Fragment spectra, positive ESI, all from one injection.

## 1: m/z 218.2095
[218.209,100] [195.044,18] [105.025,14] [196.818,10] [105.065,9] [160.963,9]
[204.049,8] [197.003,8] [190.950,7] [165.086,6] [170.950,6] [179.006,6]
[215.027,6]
Ion formula probably C12H28NO2+. A better scan would help confirm this. Eluted at 2.9 min.

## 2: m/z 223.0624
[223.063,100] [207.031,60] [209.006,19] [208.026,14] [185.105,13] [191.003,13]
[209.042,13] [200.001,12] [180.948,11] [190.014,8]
Reads as siloxane background ion. A better scan would help confirm this. Confidence 0.93. Eluted at 3.6 min.

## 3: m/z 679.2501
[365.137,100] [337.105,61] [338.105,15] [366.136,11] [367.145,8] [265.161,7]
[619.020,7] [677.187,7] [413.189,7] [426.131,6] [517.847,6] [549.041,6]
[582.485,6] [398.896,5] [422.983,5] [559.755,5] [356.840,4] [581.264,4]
Likely formula C19H20O5 ([2M+Na]+, ion C38H40NaO10+). This ion alone may not settle the call. Confidence 0.84. Eluted at 4.4 min.

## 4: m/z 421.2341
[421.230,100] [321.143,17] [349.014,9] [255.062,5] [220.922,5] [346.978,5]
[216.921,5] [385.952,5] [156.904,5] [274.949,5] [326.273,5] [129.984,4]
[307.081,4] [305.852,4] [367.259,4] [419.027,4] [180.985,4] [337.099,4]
Ion formula C18H39NaO7P+; adduct and structure open. A better scan would help confirm this. Eluted at 4.6 min.

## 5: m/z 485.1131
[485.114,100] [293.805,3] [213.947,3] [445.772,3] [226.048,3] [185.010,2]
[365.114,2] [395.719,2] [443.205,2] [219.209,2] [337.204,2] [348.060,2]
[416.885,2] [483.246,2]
Ion formula probably C23H21F3N2NaO3S+. This ion alone may not settle the call. Eluted at 5.1 min.

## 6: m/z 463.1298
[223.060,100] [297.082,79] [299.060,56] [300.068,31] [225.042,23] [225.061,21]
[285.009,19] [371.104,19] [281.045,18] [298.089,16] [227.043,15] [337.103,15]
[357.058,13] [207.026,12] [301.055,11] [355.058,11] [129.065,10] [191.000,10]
Ion formula probably C23H22F3N2O3S+. Confidence 0.53. Eluted at 5.1 min.

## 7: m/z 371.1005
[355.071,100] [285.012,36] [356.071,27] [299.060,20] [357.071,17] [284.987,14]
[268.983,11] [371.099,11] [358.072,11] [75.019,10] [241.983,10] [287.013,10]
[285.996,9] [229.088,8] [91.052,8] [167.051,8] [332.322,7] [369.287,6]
Reads as siloxane background ion. Confidence 0.95. Eluted at 5.4 min.

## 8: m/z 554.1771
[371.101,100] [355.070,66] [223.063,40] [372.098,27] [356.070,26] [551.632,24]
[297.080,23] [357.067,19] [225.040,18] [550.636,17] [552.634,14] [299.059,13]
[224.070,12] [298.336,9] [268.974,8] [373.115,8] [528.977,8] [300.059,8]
Reads as siloxane background ion. A better scan would help confirm this. Confidence 0.91. Eluted at 5.4 min.

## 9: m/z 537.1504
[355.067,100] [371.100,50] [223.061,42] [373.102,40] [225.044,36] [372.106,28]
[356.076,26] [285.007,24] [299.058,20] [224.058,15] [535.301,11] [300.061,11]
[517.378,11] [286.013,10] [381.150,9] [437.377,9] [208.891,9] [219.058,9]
Reads as siloxane background ion. Confidence 0.95. Eluted at 5.4 min.

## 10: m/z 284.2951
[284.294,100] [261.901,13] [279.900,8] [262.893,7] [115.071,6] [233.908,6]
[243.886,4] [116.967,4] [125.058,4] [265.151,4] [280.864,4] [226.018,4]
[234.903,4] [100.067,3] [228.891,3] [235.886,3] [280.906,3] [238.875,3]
Ion formula probably C18H38NO+. A better scan would help confirm this. Eluted at 5.5 min.

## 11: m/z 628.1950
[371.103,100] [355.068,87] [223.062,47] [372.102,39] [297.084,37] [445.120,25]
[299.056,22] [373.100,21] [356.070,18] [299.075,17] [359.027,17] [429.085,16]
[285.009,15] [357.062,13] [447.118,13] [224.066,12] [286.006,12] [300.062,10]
Reads as siloxane background ion. Confidence 0.95. Eluted at 5.7 min.

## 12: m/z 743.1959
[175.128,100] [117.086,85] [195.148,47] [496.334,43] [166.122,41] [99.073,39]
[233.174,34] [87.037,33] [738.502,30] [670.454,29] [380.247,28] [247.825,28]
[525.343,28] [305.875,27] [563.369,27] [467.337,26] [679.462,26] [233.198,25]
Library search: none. No formula scored well. Eluted at 5.9 min.

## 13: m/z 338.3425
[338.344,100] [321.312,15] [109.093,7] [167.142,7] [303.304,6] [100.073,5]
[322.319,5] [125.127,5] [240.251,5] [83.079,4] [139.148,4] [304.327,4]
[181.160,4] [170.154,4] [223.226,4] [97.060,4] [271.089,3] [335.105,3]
Ion formula C22H44NO+; adduct and structure open. A better scan would help confirm this. Eluted at 5.9 min.

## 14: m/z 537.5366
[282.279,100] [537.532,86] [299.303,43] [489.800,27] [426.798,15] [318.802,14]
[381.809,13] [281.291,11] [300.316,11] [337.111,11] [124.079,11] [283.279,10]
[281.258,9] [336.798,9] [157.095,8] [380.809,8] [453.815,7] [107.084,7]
Tentatively N-[2-(hexadecanoylamino)ethyl]hexadecanamide, CCCCCCCCCCCCCCCC(=O)NCCNC(=O)CCCCCCCCCCCCCCC or a related isomer (C34H68N2O2, [M+H]+). Class: Fatty Acyls. A better scan would help confirm this. Confidence 0.63. Eluted at 5.9 min.
Structure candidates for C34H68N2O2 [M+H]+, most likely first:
  N-[2-(hexadecanoylamino)ethyl]hexadecanamide, CCCCCCCCCCCCCCCC(=O)NCCNC(=O)CCCCCCCCCCCCCCC (0.63)
  none of these (0.37)

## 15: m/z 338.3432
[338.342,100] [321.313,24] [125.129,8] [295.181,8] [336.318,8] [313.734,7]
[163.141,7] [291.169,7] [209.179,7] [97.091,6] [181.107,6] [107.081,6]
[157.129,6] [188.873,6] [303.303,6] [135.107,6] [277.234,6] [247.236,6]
Ion formula C22H44NO+; adduct and structure open. A better scan would help confirm this. Eluted at 5.9 min.

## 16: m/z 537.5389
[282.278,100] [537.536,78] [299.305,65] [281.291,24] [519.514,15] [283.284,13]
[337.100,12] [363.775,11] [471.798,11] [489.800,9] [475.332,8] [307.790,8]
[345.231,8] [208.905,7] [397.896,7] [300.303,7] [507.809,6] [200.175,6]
Tentatively N-[2-(hexadecanoylamino)ethyl]hexadecanamide, CCCCCCCCCCCCCCCC(=O)NCCNC(=O)CCCCCCCCCCCCCCC or a related isomer (C34H68N2O2, [M+H]+). Class: Fatty Acyls. A better scan would help confirm this. Confidence 0.61. Eluted at 5.9 min.
Structure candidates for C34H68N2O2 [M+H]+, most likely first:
  N-[2-(hexadecanoylamino)ethyl]hexadecanamide, CCCCCCCCCCCCCCCC(=O)NCCNC(=O)CCCCCCCCCCCCCCC (0.61)
  none of these (0.39)

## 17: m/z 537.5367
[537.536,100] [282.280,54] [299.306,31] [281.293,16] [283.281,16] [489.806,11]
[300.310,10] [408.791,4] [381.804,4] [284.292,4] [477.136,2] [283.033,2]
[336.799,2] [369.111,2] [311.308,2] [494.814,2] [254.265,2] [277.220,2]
Tentatively N-[2-(hexadecanoylamino)ethyl]hexadecanamide, CCCCCCCCCCCCCCCC(=O)NCCNC(=O)CCCCCCCCCCCCCCC or a related isomer (C34H68N2O2, [M+H]+). Class: Fatty Acyls. Confidence 0.62. Eluted at 6.0 min.
Structure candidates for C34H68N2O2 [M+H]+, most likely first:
  N-[2-(hexadecanoylamino)ethyl]hexadecanamide, CCCCCCCCCCCCCCCC(=O)NCCNC(=O)CCCCCCCCCCCCCCC (0.62)
  none of these (0.38)

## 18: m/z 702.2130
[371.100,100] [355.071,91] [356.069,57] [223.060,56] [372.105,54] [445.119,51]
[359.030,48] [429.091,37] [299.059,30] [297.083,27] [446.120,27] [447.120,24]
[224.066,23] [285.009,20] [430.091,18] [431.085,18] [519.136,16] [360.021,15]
Reads as siloxane background ion. Confidence 0.95. Eluted at 6.1 min.

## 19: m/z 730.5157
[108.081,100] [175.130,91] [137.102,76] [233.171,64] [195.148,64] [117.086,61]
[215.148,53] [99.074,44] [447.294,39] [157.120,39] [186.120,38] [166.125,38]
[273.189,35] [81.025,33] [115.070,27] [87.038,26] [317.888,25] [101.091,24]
Ion formula probably C41H74NNaO6P+. This ion alone may not settle the call. Eluted at 6.2 min.

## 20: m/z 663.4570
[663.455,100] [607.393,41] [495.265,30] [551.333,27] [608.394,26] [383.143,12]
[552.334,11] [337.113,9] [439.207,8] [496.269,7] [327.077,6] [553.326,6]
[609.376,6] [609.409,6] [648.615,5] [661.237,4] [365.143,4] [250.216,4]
Tentatively Tris(2,4-di-tert-butylphenyl)phosphate, CC(C)(C)c1ccc(OP(=O)(Oc2ccc(C(C)(C)C)cc2C(C)(C)C)Oc2ccc(C(C)(C)C)cc2C(C)(C)C)c(C(C)(C)C)c1 (C42H63O4P, [M+H]+). Class: Organic phosphoric acids and derivatives. Confidence 0.63. Eluted at 6.3 min.
Structure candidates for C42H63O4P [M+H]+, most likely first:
  Tris(2,4-di-tert-butylphenyl)phosphate, CC(C)(C)c1ccc(OP(=O)(Oc2ccc(C(C)(C)C)cc2C(C)(C)C)Oc2ccc(C(C)(C)C)cc2C(C)(C)C)c(C(C)(C)C)c1 (0.63)
  tris(2,6-ditert-butylphenyl) phosphate, CC(C)(C)c1cccc(C(C)(C)C)c1OP(=O)(Oc1c(C(C)(C)C)cccc1C(C)(C)C)Oc1c(C(C)(C)C)cccc1C(C)(C)C (0.05)
  tris(2,5-ditert-butylphenyl) phosphate, CC(C)(C)c1ccc(C(C)(C)C)c(OP(=O)(Oc2cc(C(C)(C)C)ccc2C(C)(C)C)Oc2cc(C(C)(C)C)ccc2C(C)(C)C)c1 (0.03)
  none of these (0.29)

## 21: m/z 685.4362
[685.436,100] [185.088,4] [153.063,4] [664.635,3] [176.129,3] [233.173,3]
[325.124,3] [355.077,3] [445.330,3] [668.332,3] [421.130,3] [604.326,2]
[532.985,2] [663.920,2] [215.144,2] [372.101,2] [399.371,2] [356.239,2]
Ion formula C42H63NaO4P+; adduct and structure open. This ion alone may not settle the call. Eluted at 6.3 min.

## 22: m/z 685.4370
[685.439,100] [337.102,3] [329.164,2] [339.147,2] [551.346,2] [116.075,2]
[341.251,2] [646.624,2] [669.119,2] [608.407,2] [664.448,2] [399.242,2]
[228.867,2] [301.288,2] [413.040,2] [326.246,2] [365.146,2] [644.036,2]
Ion formula C42H63NaO4P+; adduct and structure open. This ion alone may not settle the call. Eluted at 6.3 min.

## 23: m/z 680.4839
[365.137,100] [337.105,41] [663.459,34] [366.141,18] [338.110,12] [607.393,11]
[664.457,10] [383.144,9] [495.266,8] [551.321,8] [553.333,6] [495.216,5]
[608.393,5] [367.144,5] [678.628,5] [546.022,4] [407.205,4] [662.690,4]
Ion formula probably C42H67NO4P+. A better scan would help confirm this. Eluted at 6.3 min.

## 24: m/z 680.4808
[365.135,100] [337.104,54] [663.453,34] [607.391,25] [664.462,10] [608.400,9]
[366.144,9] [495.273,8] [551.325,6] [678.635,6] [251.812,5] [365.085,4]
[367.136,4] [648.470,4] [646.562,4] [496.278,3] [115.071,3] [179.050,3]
Ion formula probably C42H67NO4P+. A better scan would help confirm this. Eluted at 6.4 min.

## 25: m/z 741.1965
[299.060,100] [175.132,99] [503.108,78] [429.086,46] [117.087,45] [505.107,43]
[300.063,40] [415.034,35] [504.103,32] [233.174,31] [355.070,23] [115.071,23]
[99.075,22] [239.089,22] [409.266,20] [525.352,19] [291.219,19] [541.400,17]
Reads as siloxane background ion. A better scan would help confirm this. Confidence 0.93. Eluted at 6.4 min.

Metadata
MS platform: maXis
Study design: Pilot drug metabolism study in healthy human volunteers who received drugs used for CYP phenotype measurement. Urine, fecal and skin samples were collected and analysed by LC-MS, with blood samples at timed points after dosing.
Run type: blank
Project: DrugMetabolism
Tags: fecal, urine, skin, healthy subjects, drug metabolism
